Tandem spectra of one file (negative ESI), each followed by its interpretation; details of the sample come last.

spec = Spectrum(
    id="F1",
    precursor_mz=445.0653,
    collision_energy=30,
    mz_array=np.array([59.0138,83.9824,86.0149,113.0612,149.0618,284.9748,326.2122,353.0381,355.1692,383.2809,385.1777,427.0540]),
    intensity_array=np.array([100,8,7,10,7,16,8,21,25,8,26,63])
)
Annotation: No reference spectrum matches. No confident formula. The spectrum may be mixed. tR 68 s.

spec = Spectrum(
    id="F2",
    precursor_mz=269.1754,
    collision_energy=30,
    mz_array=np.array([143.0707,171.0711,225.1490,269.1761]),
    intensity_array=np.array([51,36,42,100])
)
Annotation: Ion C15H25O4-, likely [M-H]- of C15H26O4; structure open. Estimated probability 0.70. The spectrum may be mixed. tR 68 s.
Peak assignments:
  269.1761 C15H25O4- (precursor)
  225.1490 C13H21O3- (loss of C2H4O)
  143.0707 C7H11O3-

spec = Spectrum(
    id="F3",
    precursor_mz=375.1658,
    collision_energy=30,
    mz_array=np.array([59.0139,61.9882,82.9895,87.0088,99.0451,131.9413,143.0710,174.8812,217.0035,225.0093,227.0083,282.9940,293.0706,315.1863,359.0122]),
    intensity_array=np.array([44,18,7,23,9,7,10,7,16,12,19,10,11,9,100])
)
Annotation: Ion formula probably C17H27O9-. A better scan would help confirm this. The spectrum may be mixed. tR 68 s.

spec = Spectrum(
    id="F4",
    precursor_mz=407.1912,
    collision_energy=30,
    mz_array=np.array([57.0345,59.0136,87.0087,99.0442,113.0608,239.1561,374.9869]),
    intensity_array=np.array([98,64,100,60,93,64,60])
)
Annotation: Ion formula probably C18H31O10-. Estimated probability 0.80. tR 68 s.
Peak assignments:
  113.0608 C6H9O2-
  99.0442 C5H7O2-
  87.0087 C3H3O3-
  59.0136 C2H3O2-
  57.0345 C3H5O-

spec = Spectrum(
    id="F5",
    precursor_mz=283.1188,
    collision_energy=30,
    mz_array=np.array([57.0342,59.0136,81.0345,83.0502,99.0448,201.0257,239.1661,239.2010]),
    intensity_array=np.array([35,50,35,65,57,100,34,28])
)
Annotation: Ion formula probably C14H19O6-. Estimated probability 0.55. The spectrum may be mixed. tR 68 s.
Peak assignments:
  99.0448 C5H7O2-
  83.0502 C5H7O-
  81.0345 C5H5O-
  59.0136 C2H3O2-
  57.0342 C3H5O-

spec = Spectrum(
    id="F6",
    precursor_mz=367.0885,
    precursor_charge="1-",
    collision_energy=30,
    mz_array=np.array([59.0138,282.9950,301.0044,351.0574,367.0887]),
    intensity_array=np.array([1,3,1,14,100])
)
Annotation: Likely metal adduct ion. Estimated probability 0.60. tR 69 s.

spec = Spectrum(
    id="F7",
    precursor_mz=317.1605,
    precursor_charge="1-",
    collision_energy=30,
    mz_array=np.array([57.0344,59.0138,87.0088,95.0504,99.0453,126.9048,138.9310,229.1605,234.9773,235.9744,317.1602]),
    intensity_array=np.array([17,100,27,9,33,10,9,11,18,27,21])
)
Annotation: Ion formula probably C15H25O7-. Estimated probability 0.84. The spectrum may be mixed. tR 69 s.
Peak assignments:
  317.1602 C15H25O7- (precursor)
  99.0453 C5H7O2-
  95.0504 C6H7O-
  87.0088 C3H3O3-
  59.0138 C2H3O2-
  57.0344 C3H5O-

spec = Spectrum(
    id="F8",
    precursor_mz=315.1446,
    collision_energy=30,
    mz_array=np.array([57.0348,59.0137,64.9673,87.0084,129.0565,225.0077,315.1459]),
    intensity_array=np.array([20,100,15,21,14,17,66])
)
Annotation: Ion formula probably C15H23O7-. A better scan would help confirm this. Estimated probability 0.82. The spectrum may be mixed. tR 69 s.
Peak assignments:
  315.1459 C15H23O7- (precursor)
  129.0565 C6H9O3-
  87.0084 C3H3O3-
  59.0137 C2H3O2-
  57.0348 C3H5O-

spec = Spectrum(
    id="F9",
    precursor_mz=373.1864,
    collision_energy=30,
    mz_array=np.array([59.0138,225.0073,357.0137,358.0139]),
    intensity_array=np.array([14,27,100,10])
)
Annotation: Composition C18H29O8-; not identified further. A better scan would help confirm this. Much of the strong signal is not assigned to this ion. The spectrum may be mixed. tR 69 s.

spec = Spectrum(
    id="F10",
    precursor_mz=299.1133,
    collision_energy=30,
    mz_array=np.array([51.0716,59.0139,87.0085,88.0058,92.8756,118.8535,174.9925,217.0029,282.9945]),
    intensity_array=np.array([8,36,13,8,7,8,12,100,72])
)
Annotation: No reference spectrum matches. No confident formula. The spectrum may be mixed. tR 69 s.

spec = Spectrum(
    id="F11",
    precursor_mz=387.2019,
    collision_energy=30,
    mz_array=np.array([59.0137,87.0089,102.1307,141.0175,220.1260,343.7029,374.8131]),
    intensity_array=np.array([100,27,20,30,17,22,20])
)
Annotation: Ion formula probably C19H31O8-. Estimated probability 0.57. The spectrum may be mixed. tR 69 s.
Peak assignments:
  220.1260 C17H16-•
  87.0089 C3H3O3-
  59.0137 C2H3O2-

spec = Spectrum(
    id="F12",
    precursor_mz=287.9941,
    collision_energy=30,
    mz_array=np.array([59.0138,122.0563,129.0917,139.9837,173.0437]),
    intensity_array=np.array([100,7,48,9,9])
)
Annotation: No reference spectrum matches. No confident formula. tR 69 s.

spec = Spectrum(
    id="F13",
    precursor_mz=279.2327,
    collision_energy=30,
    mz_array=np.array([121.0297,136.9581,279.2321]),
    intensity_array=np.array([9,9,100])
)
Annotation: Ion formula probably C18H31O2-. A better scan would help confirm this. tR 69 s.

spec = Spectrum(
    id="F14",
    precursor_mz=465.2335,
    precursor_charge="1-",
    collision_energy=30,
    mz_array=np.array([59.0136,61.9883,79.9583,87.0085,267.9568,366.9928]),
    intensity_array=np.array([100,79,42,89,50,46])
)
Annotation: Ion formula probably C21H37O11-. This ion alone may not settle the call. Much of the strong signal is not assigned to this ion. The spectrum may be mixed. tR 69 s.

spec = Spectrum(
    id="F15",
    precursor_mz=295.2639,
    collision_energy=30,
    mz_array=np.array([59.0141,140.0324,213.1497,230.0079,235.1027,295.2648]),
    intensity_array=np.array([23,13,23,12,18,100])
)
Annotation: Ion formula probably C19H35O2-. The spectrum may be mixed. tR 69 s.

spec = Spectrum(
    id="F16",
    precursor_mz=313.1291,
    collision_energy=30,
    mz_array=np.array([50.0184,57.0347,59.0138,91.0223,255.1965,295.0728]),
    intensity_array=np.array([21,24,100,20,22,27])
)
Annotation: Ion formula probably C15H21O7-. A better scan would help confirm this. Estimated probability 0.86. The spectrum may be mixed. tR 69 s.
Peak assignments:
  59.0138 C2H3O2-
  57.0347 C3H5O-

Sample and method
Organism: Caenorhabditis elegans
Instrument: Thermo Orbitrap ID-X Tribrid
Method: negative mode lipidomics, C18
Time: day 1 adult
Material: whole worms (day 1 adults)
Medium: NGM plates with OP50, 51 mM NaCl
Genotype: wild type
Sample metadata: sample source: C.Elegans tissue
Project: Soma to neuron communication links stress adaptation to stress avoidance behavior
